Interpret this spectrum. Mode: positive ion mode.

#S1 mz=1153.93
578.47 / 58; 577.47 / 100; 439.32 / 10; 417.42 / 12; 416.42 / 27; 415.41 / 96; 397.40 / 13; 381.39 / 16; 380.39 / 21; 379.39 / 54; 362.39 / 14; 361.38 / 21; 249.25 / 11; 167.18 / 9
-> Tentative composition C64H129O16+. This ion alone may not settle the call. RT 17.7 min.

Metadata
Source: Peltigera hymenina (lichen)
Mass spectrometer: maXis
Preparation in this study: Lichen surface scraped with a needle, extracted with organic solvent (50:50 acetonitrile/water), analysed by UHPLC on a C18 column with Maxis Q-TOF, positive ESI, data-dependent MS/MS.
Method: UHPLC C18, Maxis Q-TOF, positive ESI
Material: lichen surface scrape
Extract: 50:50 acetonitrile/water
Project: Peltigera sp Lichen Average Surface Scrape
Accession: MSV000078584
